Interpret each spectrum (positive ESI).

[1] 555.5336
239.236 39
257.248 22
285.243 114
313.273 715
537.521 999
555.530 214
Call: Ion formula C35H71O4+; adduct and structure open. Retention time: 8.3 min.

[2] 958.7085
88.115 8
133.088 8
287.152 9
309.281 212 C20H37O2+
575.505 8
601.527 25
645.509 9 C40H69O6+
659.473 7
661.485 9 C38H70KO6+
667.526 6
745.604 9
923.748 19
923.783 23
941.726 18
941.765 21
950.194 68
950.238 7
958.712 999 C55H101KNO9+ precursor
Call: Best ion formula, uncertain: C55H101KNO9+. Another ion of the same compound would help confirm this. (p = 0.72). Retention time: 8.4 min.

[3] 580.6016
240.271 40
268.302 331
286.312 62 C18H40NO+
312.326 98 C20H42NO+
340.354 31
562.593 288 C38H76NO+ loss of H2O
563.597 20
580.602 999 C38H78NO2+ precursor
Call: Ion C38H78NO2+, likely [M+H]+ of C38H77NO2; structure open. A better scan would help confirm this. (p = 0.90). Retention time: 8.4 min.
Structure candidates for C38H77NO2 [M+H]+, most likely first: N-(1-hydroxyoctadecan-2-yl)icosanamide, CCCCCCCCCCCCCCCCCCCC(=O)NC(CO)CCCCCCCCCCCCCCCC 41%; N-[(2S,3R)-3-hydroxyoctadecan-2-yl]icosanamide, CCCCCCCCCCCCCCCCCCCC(=O)NC(C)C(O)CCCCCCCCCCCCCCC 8%; not listed 51%

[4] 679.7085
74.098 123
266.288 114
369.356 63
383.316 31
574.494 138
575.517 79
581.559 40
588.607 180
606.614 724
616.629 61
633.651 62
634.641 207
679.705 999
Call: Reads as inorganic or metal-containing ion. (p = 0.65). Retention time: 8.5 min.

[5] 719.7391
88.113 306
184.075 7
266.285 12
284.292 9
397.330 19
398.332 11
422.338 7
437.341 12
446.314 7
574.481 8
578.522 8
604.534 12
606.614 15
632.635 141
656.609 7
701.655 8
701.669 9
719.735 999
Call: By mass alone: 88.113 C5H14N+. Formula candidates: C47H95N2O2+ 0.31. Retention time: 8.5 min.

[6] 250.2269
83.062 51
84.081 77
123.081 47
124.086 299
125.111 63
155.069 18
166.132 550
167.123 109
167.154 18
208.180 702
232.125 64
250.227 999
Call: Neutral losses: C3H6 to 208.180. By mass alone: 124.086 C6H10N3+, 84.081 C5H10N+. Retention time: 8.7 min.

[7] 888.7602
571.468 50
573.487 233 C37H65O4+
575.503 53 C37H67O4+
599.503 233 C39H67O4+
835.719 36
853.727 999 C55H97O6+ loss of H2O + NH3
871.734 42
888.760 397 C55H102NO7+ precursor
Call: Ion C55H102NO7+, likely [M+NH4]+ of C55H98O7; structure open. Likely class: Glycerolipids. (p = 0.96). Retention time: 8.8 min.

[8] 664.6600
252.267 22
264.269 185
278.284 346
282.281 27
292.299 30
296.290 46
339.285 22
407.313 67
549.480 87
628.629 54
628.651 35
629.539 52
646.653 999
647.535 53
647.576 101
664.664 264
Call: Neutral losses: H2O to 646.653. Formula candidates: C43H86NO3+ 0.96. The first would be C43H85NO3 as [M+H]+. Assuming C43H86NO3+: main product ions: 646.653 C43H84NO2+, 278.284 C19H36N+, 264.269 C18H34N+. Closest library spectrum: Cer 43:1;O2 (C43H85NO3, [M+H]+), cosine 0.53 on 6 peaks; too weak to name it. Retention time: 9.0 min.

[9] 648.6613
266.286 235 C18H36N+
280.308 18
284.295 18 C18H38NO+
382.395 10
382.410 31
382.419 13
630.609 48
630.659 280 C43H84NO+ loss of H2O
631.493 43
631.640 11
640.638 11
640.656 33
646.603 16
648.665 999 C43H86NO2+ precursor
Call: Best ion formula, uncertain: C43H86NO2+. (p = 0.89). Retention time: 9.2 min.

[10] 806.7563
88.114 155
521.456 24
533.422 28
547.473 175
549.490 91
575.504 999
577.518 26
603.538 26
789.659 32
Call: Best ion formula, uncertain: C51H100NO5+. Much of the strong signal is not assigned to this ion. Retention time: 9.2 min.

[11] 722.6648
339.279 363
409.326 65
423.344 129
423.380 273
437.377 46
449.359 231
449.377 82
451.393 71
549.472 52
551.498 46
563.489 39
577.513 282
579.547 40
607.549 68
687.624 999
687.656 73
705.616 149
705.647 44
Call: Ion formula C45H88NO5+; adduct and structure open. Retention time: 9.3 min.

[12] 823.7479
311.261 54
523.478 241
524.480 260
548.479 76
549.485 789 C30H65N2O6+
550.420 54
550.492 319
551.502 649 C35H67O4+
566.493 100
567.480 41
577.502 55
577.521 73 C37H69O4+
578.530 69
579.529 46
741.564 104
788.717 70 C50H94NO5+ loss of H2O + NH3
805.739 95 C50H97N2O5+ loss of H2O
823.748 999 C50H99N2O6+ precursor
Call: Best ion formula, uncertain: C50H99N2O6+. Another ion of the same compound would help confirm this. (p = 0.77). Retention time: 9.3 min.

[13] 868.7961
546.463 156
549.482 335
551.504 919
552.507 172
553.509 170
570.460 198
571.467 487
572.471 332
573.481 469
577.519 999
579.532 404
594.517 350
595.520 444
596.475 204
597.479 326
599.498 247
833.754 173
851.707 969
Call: Best ion formula, uncertain: C53H106NO7+. This spectrum alone may not be enough to confirm it. Retention time: 9.6 min.

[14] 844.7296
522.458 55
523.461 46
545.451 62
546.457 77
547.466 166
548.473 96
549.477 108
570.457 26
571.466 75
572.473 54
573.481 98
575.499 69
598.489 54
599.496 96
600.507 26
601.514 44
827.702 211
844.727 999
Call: Ion formula C53H96NO6+; adduct and structure open. What was isolated is the M+2 isotope of that ion. Retention time: 9.7 min.

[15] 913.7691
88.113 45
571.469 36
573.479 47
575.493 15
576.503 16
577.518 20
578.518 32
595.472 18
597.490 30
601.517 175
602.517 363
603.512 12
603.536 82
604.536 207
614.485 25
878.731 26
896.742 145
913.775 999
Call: Best ion formula, uncertain: C57H102NO7+. What was isolated is the M+1 isotope of that ion. (p = 0.78). Retention time: 9.7 min.

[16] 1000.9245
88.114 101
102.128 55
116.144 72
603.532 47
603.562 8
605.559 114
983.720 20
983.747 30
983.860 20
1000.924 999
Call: Best ion formula, uncertain: C64H122NO6+. Retention time: 10.7 min.

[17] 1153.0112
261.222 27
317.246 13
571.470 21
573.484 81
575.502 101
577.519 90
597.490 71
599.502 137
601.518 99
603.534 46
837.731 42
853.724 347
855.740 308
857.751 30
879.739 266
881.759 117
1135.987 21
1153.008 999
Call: Ion C73H134NO8+, likely [M+NH4]+ of C73H130O8; structure open. Retention time: 11.0 min.

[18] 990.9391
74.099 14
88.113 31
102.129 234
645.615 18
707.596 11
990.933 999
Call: By mass alone: 102.129 C6H16N+, 88.113 C5H14N+. Retention time: 11.0 min.

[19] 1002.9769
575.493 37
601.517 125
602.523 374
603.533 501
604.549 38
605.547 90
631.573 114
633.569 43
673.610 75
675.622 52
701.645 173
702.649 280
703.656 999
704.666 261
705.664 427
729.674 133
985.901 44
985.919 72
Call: Ion formula C65H128NO5+; adduct and structure open. Retention time: 11.4 min.

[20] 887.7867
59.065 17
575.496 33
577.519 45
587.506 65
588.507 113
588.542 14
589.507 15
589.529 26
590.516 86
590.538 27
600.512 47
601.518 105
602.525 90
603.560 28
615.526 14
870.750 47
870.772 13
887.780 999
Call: Best ion formula, uncertain: C56H104NO6+. What was isolated is the M+1 isotope of that ion. (p = 0.83). Retention time: 11.6 min.

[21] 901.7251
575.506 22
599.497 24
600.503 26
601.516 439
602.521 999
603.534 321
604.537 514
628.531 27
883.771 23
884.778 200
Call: Ion formula C57H98NaO6+; adduct and structure open. Another ion of the same compound would help confirm this. (p = 0.98). Retention time: 11.7 min.

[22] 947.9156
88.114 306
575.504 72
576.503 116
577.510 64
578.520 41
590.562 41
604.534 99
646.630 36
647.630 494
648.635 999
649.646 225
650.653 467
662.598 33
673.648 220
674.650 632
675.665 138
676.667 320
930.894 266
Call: Best ion formula, uncertain: C61H120NO5+. What was isolated is the M+1 isotope of that ion. Retention time: 11.7 min.

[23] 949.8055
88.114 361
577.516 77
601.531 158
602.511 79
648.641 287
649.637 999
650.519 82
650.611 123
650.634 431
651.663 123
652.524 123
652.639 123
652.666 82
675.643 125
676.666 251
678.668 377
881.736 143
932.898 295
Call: Best ion formula, uncertain: C61H106NO6+. What was isolated is the M+1 isotope of that ion. (p = 0.74). Retention time: 11.7 min.

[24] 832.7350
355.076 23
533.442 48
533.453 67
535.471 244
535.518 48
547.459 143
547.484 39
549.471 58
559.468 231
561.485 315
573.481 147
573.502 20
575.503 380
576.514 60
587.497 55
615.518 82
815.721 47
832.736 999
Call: Ion formula C52H98NO6+; adduct and structure open. Retention time: 11.8 min.

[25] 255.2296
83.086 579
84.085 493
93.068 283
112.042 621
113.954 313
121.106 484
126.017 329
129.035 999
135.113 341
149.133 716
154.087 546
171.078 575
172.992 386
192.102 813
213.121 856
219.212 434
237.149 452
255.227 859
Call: Not annotated. Retention time: 12.0 min.

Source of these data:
Source: Homo sapiens
Sample: material: white adipose tissue; method: positive ion mode; treatment: vehicle control (untreated)
Title: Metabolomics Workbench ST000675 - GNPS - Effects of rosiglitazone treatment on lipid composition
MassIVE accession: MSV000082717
